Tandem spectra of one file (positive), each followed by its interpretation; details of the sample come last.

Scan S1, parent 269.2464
121.1015 <100> "C9H13+ loss of C8H20O2"; 107.0857 <92> "C8H11+ loss of C9H22O2"; 135.1160 <92> "C10H15+ loss of C7H18O2"; 149.1318 <81>; 219.2116 <62> "C16H27+ loss of CH6O2"; 97.0664 <59>; 109.1019 <48> "C8H13+ loss of C9H20O2"; 163.1480 <38>; 95.0867 <37> "C7H11+ loss of C10H22O2"; 111.0811 <31> "C7H11O+ loss of C10H22O"; 237.2227 <27> "C16H29O+ loss of CH4O"; 139.1124 <20> "C9H15O+ loss of C8H18O"; 97.1007 <19> "C7H13+ loss of C10H20O2"; 122.1061 <18>; 125.0965 <17> "C8H13O+ loss of C9H20O"; 177.1618 <17>; 111.1171 <16> "C8H15+ loss of C9H18O2"; 150.1368 <12>; 136.1208 <11>; 123.1105 <10>; 220.2129 <9>; 153.1287 <9> "C10H17O+ loss of C7H16O"; 167.1436 <8> "C11H19O+ loss of C6H14O"; 195.1680 <8>; 147.1198 <6>; 133.0973 <6>; 96.0914 <6>; 109.0819 <6>; 238.2095 <6>; 105.0740 <5>; 137.1329 <5> "C10H17+ loss of C7H16O2"; 163.1170 <5>; 121.0584 <5>; 110.1037 <5>; 140.1157 <4>; 122.0625 <4>
Call: Probably FA 16:1 methyl ester, C17H32O2, as [M+H]+. It comes off at 474 s.

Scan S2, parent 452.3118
452.3109 <100> "C27H43NNaO3+ precursor"; 188.0680 <28> "C9H11NNaO2+"; 189.0699 <2>; 414.2988 <2>; 339.2639 <1> "C22H36NaO+ loss of C5H7NO2"; 321.2606 <1>; 215.1795 <1>; 201.1618 <1>; 142.0638 <1>; 174.0564 <1>; 415.3009 <1>; 229.1924 <1>; 415.2759 <1>; 305.2383 <1>; 189.1685 <1>
Call: Likely formula C27H43NO3 ([M+Na]+, ion C27H43NNaO3+). This ion alone may not settle the call. It comes off at 456 s.

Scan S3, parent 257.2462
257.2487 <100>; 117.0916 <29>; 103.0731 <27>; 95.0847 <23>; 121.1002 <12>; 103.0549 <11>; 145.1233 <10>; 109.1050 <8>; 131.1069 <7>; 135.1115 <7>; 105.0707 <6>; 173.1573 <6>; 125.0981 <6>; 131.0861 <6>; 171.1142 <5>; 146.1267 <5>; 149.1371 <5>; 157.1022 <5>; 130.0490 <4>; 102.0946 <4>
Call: Likely formula C16H32O2 ([M+H]+, ion C16H33O2+). It comes off at 485 s.

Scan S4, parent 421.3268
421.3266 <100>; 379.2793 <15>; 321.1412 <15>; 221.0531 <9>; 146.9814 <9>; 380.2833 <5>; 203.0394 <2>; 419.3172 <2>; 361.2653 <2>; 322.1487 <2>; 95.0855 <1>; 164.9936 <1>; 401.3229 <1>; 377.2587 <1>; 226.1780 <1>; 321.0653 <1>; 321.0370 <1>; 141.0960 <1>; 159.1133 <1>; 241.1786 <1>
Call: Mass differences fit C3H6 to 379.2793. Small ions: 95.0855 C7H11+. No confident formula. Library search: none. It comes off at 481 s.

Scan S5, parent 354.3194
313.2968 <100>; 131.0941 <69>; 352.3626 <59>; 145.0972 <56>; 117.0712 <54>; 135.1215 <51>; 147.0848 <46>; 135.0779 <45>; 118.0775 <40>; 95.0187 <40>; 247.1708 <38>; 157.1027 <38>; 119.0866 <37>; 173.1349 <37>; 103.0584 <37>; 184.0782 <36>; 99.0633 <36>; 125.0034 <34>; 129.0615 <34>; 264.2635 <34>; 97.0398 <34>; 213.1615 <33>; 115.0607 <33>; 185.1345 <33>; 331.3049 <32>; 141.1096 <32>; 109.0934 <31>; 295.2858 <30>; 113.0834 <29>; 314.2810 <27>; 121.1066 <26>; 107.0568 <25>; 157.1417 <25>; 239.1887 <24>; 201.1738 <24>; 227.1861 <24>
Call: Small ions: 119.0866 C9H11+, 97.0398 C4H5N2O+. No confident formula. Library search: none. It comes off at 487 s.

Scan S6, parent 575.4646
277.2155 <100> "C18H29O2+"; 295.2268 <71> "C18H31O3+"; 109.0997 <48>; 281.1345 <43>; 147.1193 <39>; 121.1001 <37> "C9H13+"; 161.1331 <36> "C12H17+"; 95.0868 <35> "C7H11+"; 135.1189 <33>; 249.2191 <31> "C17H29O+"; 263.2371 <31> "C18H31O+"; 137.0978 <29>; 231.2125 <26> "C17H27+"; 259.2041 <24> "C18H27O+"; 179.1408 <24>; 165.1268 <22> "C11H17O+"; 163.1476 <22> "C12H19+"; 119.0859 <22> "C9H11+"; 107.0870 <21>; 279.2339 <21> "C18H31O2+"; 159.1172 <21> "C12H15+"; 173.1204 <20>; 133.1013 <19> "C10H13+"; 175.1451 <19>; 278.2216 <18>; 177.1237 <18>; 123.1163 <18> "C9H15+"; 185.1311 <17> "C14H17+"; 139.1128 <16> "C9H15O+"; 131.0863 <16> "C10H11+"; 163.1128 <16> "C11H15O+"; 177.1596 <15>; 189.1106 <15> "C9H17O4+"; 573.4037 <15>; 153.1264 <15> "C10H17O+"; 111.0809 <15> "C7H11O+"
Call: Best ion formula, uncertain: C36H63O5+. It comes off at 479 s.

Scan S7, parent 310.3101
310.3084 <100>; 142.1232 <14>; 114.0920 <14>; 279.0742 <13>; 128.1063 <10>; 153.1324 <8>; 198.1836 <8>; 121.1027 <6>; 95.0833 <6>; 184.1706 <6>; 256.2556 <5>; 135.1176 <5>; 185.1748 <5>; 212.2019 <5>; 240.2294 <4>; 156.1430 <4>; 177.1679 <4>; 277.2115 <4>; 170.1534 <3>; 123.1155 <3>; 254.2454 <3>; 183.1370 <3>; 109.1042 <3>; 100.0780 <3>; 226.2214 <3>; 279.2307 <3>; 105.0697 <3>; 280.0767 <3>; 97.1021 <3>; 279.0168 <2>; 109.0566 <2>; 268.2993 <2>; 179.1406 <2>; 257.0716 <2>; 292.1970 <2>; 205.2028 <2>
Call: Likely formula C20H39NO ([M+H]+, ion C20H40NO+). It comes off at 471 s.

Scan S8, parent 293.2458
95.0856 <100> "C7H11+ loss of C12H22O2"; 109.1012 <82> "C8H13+ loss of C11H20O2"; 123.1138 <33>; 131.0851 <31> "C10H11+ loss of C9H22O2"; 145.0984 <26>; 121.1005 <24> "C9H13+ loss of C10H20O2"; 173.1322 <23>; 135.1181 <22> "C10H15+ loss of C9H18O2"; 107.0855 <21> "C8H11+ loss of C11H22O2"; 161.1314 <21> "C12H17+ loss of C7H16O2"; 243.2123 <18> "C18H27+ loss of CH6O2"; 261.2141 <17>; 133.1011 <16> "C10H13+ loss of C9H20O2"; 95.0508 <16>; 105.0714 <16>; 147.1165 <15> "C11H15+ loss of C8H18O2"; 119.0825 <15>; 137.1310 <15>; 163.1082 <14>; 159.1177 <14> "C12H15+ loss of C7H18O2"; 149.1306 <14>; 293.2465 <12> "C19H33O2+ precursor"; 177.1283 <10> "C12H17O+ loss of C7H16O"; 187.1493 <10>; 117.0685 <10> "C9H9+ loss of C10H24O2"; 151.1118 <9> "C10H15O+ loss of C9H18O"; 151.1465 <9>; 165.1306 <9>; 201.1566 <9>; 110.1004 <8>; 96.0905 <8>; 111.0803 <8> "C7H11O+ loss of C12H22O"; 149.0979 <7>; 97.0654 <7> "C6H9O+ loss of C13H24O"; 175.1416 <7>; 107.0495 <7> "C7H7O+ loss of C12H26O"
Call: Tentatively the lipid FA 18:3 methyl ester (C19H32O2, [M+H]+). It comes off at 465 s.

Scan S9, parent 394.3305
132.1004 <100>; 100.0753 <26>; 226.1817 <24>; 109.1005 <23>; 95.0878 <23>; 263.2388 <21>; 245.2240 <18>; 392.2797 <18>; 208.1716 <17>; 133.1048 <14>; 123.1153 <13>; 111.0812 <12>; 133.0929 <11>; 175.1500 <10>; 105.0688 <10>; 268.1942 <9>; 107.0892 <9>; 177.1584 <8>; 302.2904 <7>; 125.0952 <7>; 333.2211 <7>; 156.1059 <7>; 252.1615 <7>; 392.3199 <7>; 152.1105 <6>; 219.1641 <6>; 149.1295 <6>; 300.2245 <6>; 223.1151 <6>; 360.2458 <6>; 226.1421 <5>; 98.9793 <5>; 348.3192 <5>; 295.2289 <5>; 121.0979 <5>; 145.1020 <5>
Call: Best ion formula, uncertain: C24H44NO3+. This ion alone may not settle the call. Some main peaks are unassigned, so the spectrum may be mixed. It comes off at 437 s.

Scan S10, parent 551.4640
277.2128 <100>; 295.2255 <81> "C18H31O3+"; 137.0965 <42> "C9H13O+"; 249.2204 <39> "C17H29O+"; 161.1317 <30> "C12H17+"; 109.1010 <28> "C8H13+"; 107.0852 <25> "C8H11+"; 177.1244 <24>; 278.2150 <23>; 121.1015 <23> "C9H13+"; 95.0843 <22> "C7H11+"; 231.2087 <21> "C17H27+"; 259.2025 <21>; 149.1333 <21> "C11H17+"; 241.1984 <20>; 151.1117 <20> "C10H15O+"; 135.1150 <19>; 165.1282 <17> "C11H17O+"; 147.1172 <17> "C11H15+"; 173.1123 <15>; 153.1278 <15> "C10H17O+"; 123.1168 <15> "C9H15+"; 171.1059 <15>; 179.1415 <14> "C12H19O+"; 139.1124 <13> "C9H15O+"; 97.1036 <13>; 193.1556 <13>; 119.0836 <12>; 207.1391 <12> "C13H19O2+"; 105.0707 <12> "C8H9+"; 271.1404 <12>; 159.1208 <11>; 125.0961 <11> "C8H13O+"; 131.0833 <10>; 145.1000 <10> "C11H13+"; 260.2089 <10>
Call: Best ion formula, uncertain: C34H63O5+. A better scan would help confirm this. It comes off at 493 s.

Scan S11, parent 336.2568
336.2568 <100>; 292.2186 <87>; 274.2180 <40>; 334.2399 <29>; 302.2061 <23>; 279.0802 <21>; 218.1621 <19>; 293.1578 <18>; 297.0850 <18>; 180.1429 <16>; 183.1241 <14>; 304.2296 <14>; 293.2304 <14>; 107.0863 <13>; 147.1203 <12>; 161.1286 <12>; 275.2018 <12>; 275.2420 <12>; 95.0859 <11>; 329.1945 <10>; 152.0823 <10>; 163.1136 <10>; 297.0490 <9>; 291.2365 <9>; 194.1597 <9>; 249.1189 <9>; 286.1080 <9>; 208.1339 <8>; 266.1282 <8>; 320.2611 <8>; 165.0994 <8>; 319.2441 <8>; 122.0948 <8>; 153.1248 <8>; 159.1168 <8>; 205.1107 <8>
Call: Mass differences fit CH3NO to 291.2365. Small ions: 107.0863 C8H11+, 95.0859 C7H11+. No confident formula. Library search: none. It comes off at 426 s.

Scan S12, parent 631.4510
631.4528 <100> "C36H64NaO7+ precursor"; 629.4373 <90>; 335.2169 <59> "C18H32NaO4+"; 319.2236 <55> "C18H32NaO3+"; 317.2073 <40> "C18H30NaO3+"; 333.2379 <31> "C19H34NaO3+"; 353.2271 <15> "C18H34NaO5+"; 320.2230 <12>; 628.4252 <12>; 336.2199 <12>; 334.2404 <11>; 321.2387 <10> "C18H34NaO3+"; 318.2120 <10>; 613.4338 <6>; 337.2320 <5> "C18H34NaO4+"; 349.1956 <5> "C18H30NaO5+"; 235.1319 <5>; 615.4616 <5>; 351.2118 <5> "C18H32NaO5+"; 614.4484 <4>; 628.5225 <4>; 629.2844 <4>; 195.1015 <3>; 322.2395 <3>; 611.4423 <2>; 354.2392 <2>; 629.2225 <2>; 321.1952 <2>; 335.1325 <2>; 307.2179 <2>; 95.0853 <2>; 251.1264 <2>; 321.1649 <2>; 612.4387 <2>; 263.1223 <2>; 352.2251 <2>
Call: Likely formula C36H64O7 ([M+Na]+, ion C36H64NaO7+). A better scan would help confirm this. It comes off at 445 s.

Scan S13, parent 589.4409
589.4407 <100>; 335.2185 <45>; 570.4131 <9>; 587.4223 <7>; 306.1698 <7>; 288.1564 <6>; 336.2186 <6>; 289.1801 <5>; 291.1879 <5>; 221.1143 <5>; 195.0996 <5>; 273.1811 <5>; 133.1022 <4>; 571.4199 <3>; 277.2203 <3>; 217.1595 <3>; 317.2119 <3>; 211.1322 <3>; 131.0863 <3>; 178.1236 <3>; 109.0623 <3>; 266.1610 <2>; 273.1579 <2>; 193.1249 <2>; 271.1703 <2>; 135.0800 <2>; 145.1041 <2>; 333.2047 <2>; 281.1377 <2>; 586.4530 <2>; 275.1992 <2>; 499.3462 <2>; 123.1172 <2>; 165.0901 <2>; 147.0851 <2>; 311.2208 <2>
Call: Small ions: 133.1022 C10H13+, 131.0863 C10H11+. No confident formula. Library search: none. It comes off at 491 s.

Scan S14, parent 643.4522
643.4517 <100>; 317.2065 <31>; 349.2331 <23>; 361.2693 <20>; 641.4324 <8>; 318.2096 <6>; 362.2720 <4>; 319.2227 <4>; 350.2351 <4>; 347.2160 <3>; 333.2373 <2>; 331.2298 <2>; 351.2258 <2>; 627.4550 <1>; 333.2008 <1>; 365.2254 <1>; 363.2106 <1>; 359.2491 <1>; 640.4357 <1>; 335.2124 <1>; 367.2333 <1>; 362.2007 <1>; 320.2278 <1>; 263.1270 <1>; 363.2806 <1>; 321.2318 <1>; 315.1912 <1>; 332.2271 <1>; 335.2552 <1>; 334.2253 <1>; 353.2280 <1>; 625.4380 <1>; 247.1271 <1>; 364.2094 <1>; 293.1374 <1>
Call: Formula candidates: C34H63N2O9+ 0.19. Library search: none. It comes off at 466 s.

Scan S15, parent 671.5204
333.2380 <100> "C19H34NaO3+"; 361.2691 <50> "C21H38NaO3+"; 334.2420 <21>; 362.2727 <11>; 365.2650 <10> "C20H38NaO4+"; 335.2441 <3>; 331.2245 <2>; 363.2667 <1>
Call: Likely formula C40H72O6 ([M+Na]+, ion C40H72NaO6+). It comes off at 438 s.

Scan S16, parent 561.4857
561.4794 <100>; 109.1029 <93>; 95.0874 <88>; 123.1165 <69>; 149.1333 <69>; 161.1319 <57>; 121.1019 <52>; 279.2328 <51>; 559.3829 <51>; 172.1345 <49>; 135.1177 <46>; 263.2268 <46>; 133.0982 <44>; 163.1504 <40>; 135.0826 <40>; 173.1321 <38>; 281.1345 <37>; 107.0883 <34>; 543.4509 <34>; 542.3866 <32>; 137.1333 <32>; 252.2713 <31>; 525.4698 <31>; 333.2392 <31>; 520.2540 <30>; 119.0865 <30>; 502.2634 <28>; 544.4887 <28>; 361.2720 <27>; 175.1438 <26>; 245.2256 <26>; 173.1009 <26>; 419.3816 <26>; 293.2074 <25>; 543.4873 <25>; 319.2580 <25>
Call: Mass differences fit 2 H2O to 525.4698. Small ions: 172.1345 C9H18NO2+, 149.1333 C11H17+, 137.1333 C10H17+, 135.1177 C10H15+, 121.1019 C9H13+, 119.0865 C9H11+. No confident formula. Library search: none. It comes off at 440 s.

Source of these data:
Source given for the study: animalia
Acquired on: maXis
Preparation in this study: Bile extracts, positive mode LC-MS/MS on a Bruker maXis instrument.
Material: bile
Method: positive mode LC-MS/MS, maXis
Dataset: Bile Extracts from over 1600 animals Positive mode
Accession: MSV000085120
